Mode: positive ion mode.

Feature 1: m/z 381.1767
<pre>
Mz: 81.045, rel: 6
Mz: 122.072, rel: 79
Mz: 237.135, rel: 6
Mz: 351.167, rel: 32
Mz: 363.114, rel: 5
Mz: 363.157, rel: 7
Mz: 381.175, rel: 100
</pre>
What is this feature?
Ion formula probably C16H29O10+. Another ion of the same compound would help confirm this. It comes off at 152 s.

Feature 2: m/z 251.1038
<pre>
Mz: 204.053, rel: 8
Mz: 205.061, rel: 7, label: C10H9N2O3+ (C2H6O lost)
Mz: 215.082, rel: 39, label: C12H11N2O2+ (2 H2O lost)
Mz: 219.077, rel: 4, label: C11H11N2O3+ (CH4O lost)
Mz: 233.040, rel: 15
Mz: 233.093, rel: 88, label: C12H13N2O3+ (H2O lost)
Mz: 233.127, rel: 6
Mz: 251.103, rel: 100, label: C12H15N2O4+ (precursor)
</pre>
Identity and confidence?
Likely formula C12H14N2O4 ([M+H]+, ion C12H15N2O4+). Estimated probability 0.74. It comes off at 155 s.

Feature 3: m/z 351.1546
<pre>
Mz: 101.060, rel: 2, label: C5H9O2+
Mz: 215.118, rel: 2, label: C13H15N2O+ (C4H8O5 lost)
Mz: 229.134, rel: 4, label: C14H17N2O+ (C3H6O5 lost)
Mz: 257.130, rel: 3, label: C15H17N2O2+ (C2H6O4 lost)
Mz: 261.161, rel: 4, label: C15H21N2O2+ (C2H2O4 lost)
Mz: 273.123, rel: 3, label: C15H17N2O3+ (C2H6O3 lost)
Mz: 275.138, rel: 3
Mz: 289.155, rel: 22, label: C16H21N2O3+ (CH2O3 lost)
Mz: 291.135, rel: 4, label: C15H19N2O4+ (C2H4O2 lost)
Mz: 301.117, rel: 6
Mz: 305.149, rel: 4, label: C16H21N2O4+ (CH2O2 lost)
Mz: 307.165, rel: 8, label: C16H23N2O4+ (CO2 lost)
Mz: 315.133, rel: 6, label: C17H19N2O4+ (2 H2O lost)
Mz: 319.127, rel: 8
Mz: 333.061, rel: 3
Mz: 333.105, rel: 8
Mz: 333.145, rel: 40, label: C17H21N2O5+ (H2O lost)
Mz: 351.156, rel: 100, label: C17H23N2O6+ (precursor)
</pre>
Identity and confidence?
Ion formula probably C17H23N2O6+. A better scan would help confirm this. Estimated probability 0.81. It comes off at 157 s.

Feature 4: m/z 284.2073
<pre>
Mz: 89.060, rel: 63, label: C4H9O2+ (C8H21NO4 lost)
Mz: 133.086, rel: 64, label: C6H13O3+ (C6H17NO3 lost)
Mz: 151.097, rel: 5, label: C6H15O4+ (C6H15NO2 lost)
Mz: 177.112, rel: 6
Mz: 210.088, rel: 8
Mz: 222.113, rel: 4
Mz: 224.104, rel: 4
Mz: 238.108, rel: 6
Mz: 239.149, rel: 100, label: C10H23O6+ (C2H7N lost)
Mz: 266.103, rel: 6
</pre>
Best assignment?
[M+NH4]+ of C12H26O6; best candidate, uncertain: 3,6,9,12,15-Pentaoxaheptadecan-1-ol, CCOCCOCCOCCOCCOCCO. Estimated probability 0.53. It comes off at 138 s.
Structure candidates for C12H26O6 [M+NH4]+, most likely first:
- 0.53 3,6,9,12,15-Pentaoxaheptadecan-1-ol, CCOCCOCCOCCOCCOCCO
- 0.47 not listed

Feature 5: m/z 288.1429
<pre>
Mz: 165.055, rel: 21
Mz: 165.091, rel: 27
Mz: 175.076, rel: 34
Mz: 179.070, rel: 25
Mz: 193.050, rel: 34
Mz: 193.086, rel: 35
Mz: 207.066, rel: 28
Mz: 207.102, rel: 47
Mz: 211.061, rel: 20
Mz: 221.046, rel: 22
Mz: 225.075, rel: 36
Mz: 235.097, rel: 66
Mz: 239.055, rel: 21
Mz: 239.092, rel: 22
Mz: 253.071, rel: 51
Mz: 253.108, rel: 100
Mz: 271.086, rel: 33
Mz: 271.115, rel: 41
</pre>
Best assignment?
Neutral losses: H2O + NH3 to 253.108. It comes off at 174 s.

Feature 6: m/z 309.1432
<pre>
Mz: 84.045, rel: 5, label: C4H6NO+
Mz: 151.062, rel: 5, label: C5H11O5+ (C10H10N2 lost)
Mz: 154.050, rel: 5, label: C7H8NO3+ (C8H13NO2 lost)
Mz: 159.066, rel: 7, label: C7H11O4+ (C8H10N2O lost)
Mz: 166.087, rel: 6, label: C9H12NO2+ (C6H9NO3 lost)
Mz: 203.070, rel: 6, label: C12H11O3+ (C3H10N2O2 lost)
Mz: 217.097, rel: 7, label: C12H13N2O2+ (C3H8O3 lost)
Mz: 231.116, rel: 6, label: C13H15N2O2+ (C2H6O3 lost)
Mz: 245.081, rel: 5, label: C14H13O4+ (CH8N2O lost)
Mz: 249.124, rel: 9, label: C13H17N2O3+ (C2H4O2 lost)
Mz: 263.095, rel: 5
Mz: 277.118, rel: 27, label: C14H17N2O4+ (CH4O lost)
Mz: 291.051, rel: 6
Mz: 291.096, rel: 15
Mz: 291.134, rel: 17, label: C15H19N2O4+ (H2O lost)
Mz: 291.171, rel: 5
Mz: 292.119, rel: 6, label: C15H18NO5+ (NH3 lost)
Mz: 309.145, rel: 100, label: C15H21N2O5+ (precursor)
</pre>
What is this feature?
Ion formula probably C15H21N2O5+. A better scan would help confirm this. Estimated probability 0.80. It comes off at 166 s.

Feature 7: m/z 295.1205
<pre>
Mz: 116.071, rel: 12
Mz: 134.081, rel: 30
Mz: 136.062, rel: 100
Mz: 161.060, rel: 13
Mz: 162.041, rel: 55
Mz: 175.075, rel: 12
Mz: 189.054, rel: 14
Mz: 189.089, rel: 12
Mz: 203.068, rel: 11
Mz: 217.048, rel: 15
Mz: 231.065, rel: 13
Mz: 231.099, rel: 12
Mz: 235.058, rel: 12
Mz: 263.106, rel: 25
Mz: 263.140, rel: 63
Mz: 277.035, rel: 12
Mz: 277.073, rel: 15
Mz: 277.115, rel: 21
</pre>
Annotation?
Small ions: 116.071 C5H10NO2+. It comes off at 171 s.

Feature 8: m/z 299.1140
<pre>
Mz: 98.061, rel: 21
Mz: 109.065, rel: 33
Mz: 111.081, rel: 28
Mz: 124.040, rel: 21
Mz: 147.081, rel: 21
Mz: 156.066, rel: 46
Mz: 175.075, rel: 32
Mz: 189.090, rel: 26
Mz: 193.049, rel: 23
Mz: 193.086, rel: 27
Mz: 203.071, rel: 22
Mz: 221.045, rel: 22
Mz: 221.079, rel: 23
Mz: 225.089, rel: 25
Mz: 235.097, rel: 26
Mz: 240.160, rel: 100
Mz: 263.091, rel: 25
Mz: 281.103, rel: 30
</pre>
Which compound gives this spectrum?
Neutral losses: H2O to 281.103. It comes off at 171 s.

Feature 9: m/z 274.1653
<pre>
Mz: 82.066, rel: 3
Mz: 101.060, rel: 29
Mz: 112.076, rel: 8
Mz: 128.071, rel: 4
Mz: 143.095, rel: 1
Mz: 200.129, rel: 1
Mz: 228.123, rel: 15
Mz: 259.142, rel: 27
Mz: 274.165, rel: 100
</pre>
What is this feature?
Neutral losses: C2H6O to 228.123. Ranked ion formulas (unconfirmed): C13H24NO5+ (81% of fragment height). Top candidate: [M+H]+ of C13H23NO5. Under C13H24NO5+: main product ions: 228.123 C11H18NO4+, 200.129 C10H18NO3+, 128.071 C6H10NO2+, 112.076 C6H10NO+, 101.060 C5H9O2+, 82.066 C5H8N+. It comes off at 84 s.

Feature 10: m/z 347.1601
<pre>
Mz: 241.098, rel: 18, label: C14H13N2O2+ (C4H10O3 lost)
Mz: 242.105, rel: 5, label: C11H16NO5+ (C7H7N lost)
Mz: 255.113, rel: 5, label: C15H15N2O2+ (C3H8O3 lost)
Mz: 283.109, rel: 6, label: C16H15N2O3+ (C2H8O2 lost)
Mz: 287.139, rel: 5, label: C16H19N2O3+ (C2H4O2 lost)
Mz: 315.134, rel: 100, label: C17H19N2O4+ (CH4O lost)
Mz: 329.114, rel: 4
Mz: 347.161, rel: 38, label: C18H23N2O5+ (precursor)
</pre>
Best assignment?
Tentatively COc1cc(-c2nc3c(n2O)C(=O)CC(C)(C)C3)cc(OC)c1OC or a related isomer (C18H22N2O5, [M+H]+). Estimated probability 0.52. It comes off at 169 s.

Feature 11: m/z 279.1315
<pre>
Mz: 120.081, rel: 6, label: C8H10N+ (C6H9NO4 lost)
Mz: 146.085, rel: 6
Mz: 158.060, rel: 12, label: C10H8NO+ (C4H11NO3 lost)
Mz: 162.091, rel: 12, label: C10H12NO+ (C4H7NO3 lost)
Mz: 175.124, rel: 9, label: C11H15N2+ (C3H4O4 lost)
Mz: 188.094, rel: 12, label: C11H12N2O+•
Mz: 203.118, rel: 51, label: C12H15N2O+ (C2H4O3 lost)
Mz: 219.029, rel: 10
Mz: 219.062, rel: 6
Mz: 219.116, rel: 6
Mz: 233.044, rel: 7
Mz: 233.130, rel: 17, label: C13H17N2O2+ (CH2O2 lost)
Mz: 247.108, rel: 100, label: C13H15N2O3+ (CH4O lost)
Mz: 247.144, rel: 6
Mz: 261.041, rel: 10
Mz: 261.124, rel: 44, label: C14H17N2O3+ (H2O lost)
Mz: 261.161, rel: 9
Mz: 279.135, rel: 94, label: C14H19N2O4+ (precursor)
</pre>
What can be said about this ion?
Likely formula C14H18N2O4 ([M+H]+, ion C14H19N2O4+). Estimated probability 0.82. It comes off at 169 s.
Structure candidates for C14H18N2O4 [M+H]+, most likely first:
- 0.18 COCC(=O)N(c1c(C)cccc1C)N1CCOC1=O
- 0.82 not listed

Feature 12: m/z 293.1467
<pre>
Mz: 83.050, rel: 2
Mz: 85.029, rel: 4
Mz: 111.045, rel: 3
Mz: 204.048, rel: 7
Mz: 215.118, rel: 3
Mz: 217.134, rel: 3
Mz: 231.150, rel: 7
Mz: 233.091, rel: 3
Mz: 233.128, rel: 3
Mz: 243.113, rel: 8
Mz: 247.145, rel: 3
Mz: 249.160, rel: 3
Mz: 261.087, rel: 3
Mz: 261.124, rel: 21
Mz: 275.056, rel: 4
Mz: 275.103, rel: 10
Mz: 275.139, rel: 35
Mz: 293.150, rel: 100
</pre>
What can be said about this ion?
Small ions: 85.029 C4H5O2+. Ranked ion formulas (unconfirmed): C13H22N2NaO4+ (72% of fragment height). It comes off at 166 s.

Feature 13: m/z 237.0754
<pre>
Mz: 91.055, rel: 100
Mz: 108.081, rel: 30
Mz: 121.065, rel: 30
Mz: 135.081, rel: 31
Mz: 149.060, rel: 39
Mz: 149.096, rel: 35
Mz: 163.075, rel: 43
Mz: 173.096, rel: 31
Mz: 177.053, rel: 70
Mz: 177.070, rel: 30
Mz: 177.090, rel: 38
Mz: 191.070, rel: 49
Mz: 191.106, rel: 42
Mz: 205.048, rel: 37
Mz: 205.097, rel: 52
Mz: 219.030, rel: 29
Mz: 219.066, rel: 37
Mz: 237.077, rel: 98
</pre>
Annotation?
Neutral losses: H2O to 219.066, CH2O2 to 191.070, C2H2O3 to 163.075. Small ions: 91.055 C7H7+. It comes off at 175 s.

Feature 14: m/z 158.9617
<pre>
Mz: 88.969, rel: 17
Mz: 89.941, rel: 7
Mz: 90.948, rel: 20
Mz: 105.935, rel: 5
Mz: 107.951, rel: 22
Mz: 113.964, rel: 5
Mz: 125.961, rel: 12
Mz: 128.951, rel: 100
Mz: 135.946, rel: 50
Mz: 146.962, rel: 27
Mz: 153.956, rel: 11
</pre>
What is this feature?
Reads as inorganic or metal-containing ion. Estimated probability 0.80. It comes off at 129 s.

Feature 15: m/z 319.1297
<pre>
Mz: 83.050, rel: 2, label: C5H7O+
Mz: 84.082, rel: 3, label: C5H10N+
Mz: 102.092, rel: 34, label: C5H12NO+
Mz: 139.075, rel: 2, label: C8H11O2+ (C8H8N2O3 lost)
Mz: 153.055, rel: 2, label: C8H9O3+ (C8H10N2O2 lost)
Mz: 255.114, rel: 2, label: C15H15N2O2+ (CH2O2 + H2O lost)
Mz: 257.129, rel: 2, label: C15H17N2O2+ (CH2O3 lost)
Mz: 259.109, rel: 3, label: C14H15N2O3+ (C2H4O2 lost)
Mz: 261.131, rel: 11
Mz: 273.123, rel: 3, label: C15H17N2O3+ (CH2O2 lost)
Mz: 275.140, rel: 4, label: C15H19N2O3+ (CO2 lost)
Mz: 283.109, rel: 4, label: C16H15N2O3+ (2 H2O lost)
Mz: 287.103, rel: 5, label: C15H15N2O4+ (CH4O lost)
Mz: 301.036, rel: 2
Mz: 301.082, rel: 3
Mz: 301.119, rel: 18, label: C16H17N2O4+ (H2O lost)
Mz: 301.152, rel: 2
Mz: 319.132, rel: 100, label: C16H19N2O5+ (precursor)
</pre>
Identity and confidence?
Ion formula probably C16H19N2O5+. The call may need more than this one scan. Estimated probability 0.56. It comes off at 161 s.

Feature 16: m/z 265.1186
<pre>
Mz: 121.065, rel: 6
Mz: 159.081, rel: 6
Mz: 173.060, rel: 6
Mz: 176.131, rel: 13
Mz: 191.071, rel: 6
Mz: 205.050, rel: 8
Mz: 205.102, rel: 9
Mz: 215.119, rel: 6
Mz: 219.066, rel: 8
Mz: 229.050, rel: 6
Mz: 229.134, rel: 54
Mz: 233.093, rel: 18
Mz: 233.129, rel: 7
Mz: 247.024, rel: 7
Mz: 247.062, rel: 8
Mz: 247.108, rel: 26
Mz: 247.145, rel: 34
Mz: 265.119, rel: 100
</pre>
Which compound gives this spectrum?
Ion formula probably C13H17N2O4+. It comes off at 164 s.

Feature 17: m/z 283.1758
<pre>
Mz: 89.060, rel: 100, label: C4H9O2+ (C8H18O5 lost)
Mz: 95.050, rel: 4, label: C6H7O+ (C6H20O6 lost)
Mz: 111.044, rel: 5, label: C6H7O2+ (C6H20O5 lost)
Mz: 133.086, rel: 41, label: C6H13O3+ (C6H14O4 lost)
Mz: 163.076, rel: 4
Mz: 177.055, rel: 9
Mz: 177.091, rel: 5
Mz: 177.113, rel: 9, label: C8H17O4+ (C4H10O3 lost)
Mz: 191.071, rel: 6
Mz: 205.050, rel: 12
Mz: 219.064, rel: 8
Mz: 219.099, rel: 8
Mz: 223.059, rel: 6
Mz: 237.074, rel: 6
Mz: 251.102, rel: 6
Mz: 265.069, rel: 7
Mz: 265.120, rel: 10
Mz: 266.103, rel: 5
</pre>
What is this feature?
[M+H]+ of C12H26O7; best candidate, uncertain: Hexaethylene glycol, OCCOCCOCCOCCOCCOCCO. Estimated probability 0.62. It comes off at 160 s.
Structure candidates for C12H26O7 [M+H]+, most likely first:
- 0.62 Hexaethylene glycol, OCCOCCOCCOCCOCCOCCO
- 0.03 COC(COCCOCCOCCOCCO)OC
- 0.35 not listed

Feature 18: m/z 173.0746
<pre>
Mz: 117.012, rel: 22, label: C3H5N2OS+ (C4H8 lost)
Mz: 145.043, rel: 70, label: C5H9N2OS+ (C2H4 lost)
Mz: 173.075, rel: 100, label: C7H13N2OS+ (precursor)
</pre>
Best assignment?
Likely formula C7H12N2OS ([M+H]+, ion C7H13N2OS+). Estimated probability 0.85. It comes off at 89 s.

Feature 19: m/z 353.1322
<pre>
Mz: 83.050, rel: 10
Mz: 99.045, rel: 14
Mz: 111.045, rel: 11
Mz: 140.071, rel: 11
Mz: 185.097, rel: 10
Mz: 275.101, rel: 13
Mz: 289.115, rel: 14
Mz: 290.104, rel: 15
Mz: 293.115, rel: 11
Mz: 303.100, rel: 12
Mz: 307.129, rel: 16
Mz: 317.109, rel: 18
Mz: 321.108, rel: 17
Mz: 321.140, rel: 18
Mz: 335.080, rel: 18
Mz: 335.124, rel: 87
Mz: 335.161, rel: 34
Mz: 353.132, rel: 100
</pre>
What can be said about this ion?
Neutral losses: H2O to 335.124, CH4O to 321.108, CH2O2 to 307.129. It comes off at 163 s.

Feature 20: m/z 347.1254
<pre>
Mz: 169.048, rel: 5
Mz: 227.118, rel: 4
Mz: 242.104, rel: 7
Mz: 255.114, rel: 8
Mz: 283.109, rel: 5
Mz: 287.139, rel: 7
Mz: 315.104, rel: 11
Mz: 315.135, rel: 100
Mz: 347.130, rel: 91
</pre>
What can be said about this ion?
Ranked ion formulas (unconfirmed): C17H19N2O6+ (83% of fragment height). It comes off at 156 s.

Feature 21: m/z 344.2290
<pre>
Mz: 89.060, rel: 100, label: C4H9O2+
Mz: 133.086, rel: 69, label: C6H13O3+
Mz: 177.112, rel: 15, label: C8H17O4+ (C6H17NO4 lost)
Mz: 309.097, rel: 6
Mz: 327.202, rel: 34, label: C14H31O8+ (NH3 lost)
</pre>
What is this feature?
Likely heptaethylene glycol, OCCOCCOCCOCCOCCOCCOCCO or a close isomer (C14H30O8, [M+NH4]+). Estimated probability 0.89. It comes off at 170 s.
Structure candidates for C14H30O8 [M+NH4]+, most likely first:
- 0.14 heptaethylene glycol, OCCOCCOCCOCCOCCOCCOCCO
- 0.86 not listed

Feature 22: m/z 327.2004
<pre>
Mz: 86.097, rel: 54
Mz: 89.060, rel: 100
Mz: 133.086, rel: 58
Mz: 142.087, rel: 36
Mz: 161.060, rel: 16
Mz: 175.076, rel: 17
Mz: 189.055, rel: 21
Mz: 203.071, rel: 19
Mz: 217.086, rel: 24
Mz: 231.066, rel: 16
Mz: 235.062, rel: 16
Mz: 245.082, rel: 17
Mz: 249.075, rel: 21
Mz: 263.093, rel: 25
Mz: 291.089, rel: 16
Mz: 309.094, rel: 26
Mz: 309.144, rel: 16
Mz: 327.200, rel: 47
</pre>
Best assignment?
Small ions: 89.060 C4H9O2+, 86.097 C5H12N+. It comes off at 170 s.

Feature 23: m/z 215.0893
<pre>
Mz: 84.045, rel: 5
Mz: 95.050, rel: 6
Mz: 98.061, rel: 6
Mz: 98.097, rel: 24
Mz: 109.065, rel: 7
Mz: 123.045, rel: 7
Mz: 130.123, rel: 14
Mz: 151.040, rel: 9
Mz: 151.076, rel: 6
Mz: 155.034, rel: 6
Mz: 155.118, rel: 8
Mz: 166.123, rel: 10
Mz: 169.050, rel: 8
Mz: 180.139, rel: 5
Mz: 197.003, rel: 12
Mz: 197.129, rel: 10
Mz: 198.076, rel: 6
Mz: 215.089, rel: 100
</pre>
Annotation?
Small ions: 84.045 C4H6NO+. It comes off at 88 s.

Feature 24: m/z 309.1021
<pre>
Mz: 81.045, rel: 10, label: C4H5N2+
Mz: 122.072, rel: 38, label: C6H8N3+ (C7H9NO3S lost)
Mz: 123.079, rel: 99, label: C6H9N3+•
Mz: 147.092, rel: 4, label: C9H11N2+ (C4H6N2O3S lost)
Mz: 259.107, rel: 4
Mz: 291.133, rel: 11
Mz: 309.102, rel: 100, label: C13H17N4O3S+ (precursor)
</pre>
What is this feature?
Ion formula probably C13H17N4O3S+. Estimated probability 0.66. It comes off at 145 s.
Structure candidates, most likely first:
- 0.30 cycotiamine, CC(=C1CCOC(=O)S1)N(C=O)Cc1cnc(C)nc1N as [M+H]+
- 0.06 Cc1ncc(C[n+]2csc(CCOC(=O)O)c2C)c(N)n1 as [M]+ (in silico)
- 0.64 not listed

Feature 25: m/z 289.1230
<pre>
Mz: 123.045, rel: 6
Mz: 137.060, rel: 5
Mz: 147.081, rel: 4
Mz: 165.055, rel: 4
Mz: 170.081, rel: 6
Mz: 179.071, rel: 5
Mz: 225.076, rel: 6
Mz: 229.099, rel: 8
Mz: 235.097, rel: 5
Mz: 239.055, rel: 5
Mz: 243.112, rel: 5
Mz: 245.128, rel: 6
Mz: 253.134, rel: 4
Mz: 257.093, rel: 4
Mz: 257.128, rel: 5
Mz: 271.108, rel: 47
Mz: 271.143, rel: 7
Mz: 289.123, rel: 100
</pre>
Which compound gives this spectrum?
Unassigned. It comes off at 172 s.

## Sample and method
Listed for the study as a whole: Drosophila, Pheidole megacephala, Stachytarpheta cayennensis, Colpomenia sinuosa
Acquired on: Q Exactive
This injection: extract: methanol (100%); method: C18 reverse phase, positive mode, Q Exactive; material: seawater dissolved organic matter; latitude and longitude as deposited: 21.64 N, 158.06 W
Dataset: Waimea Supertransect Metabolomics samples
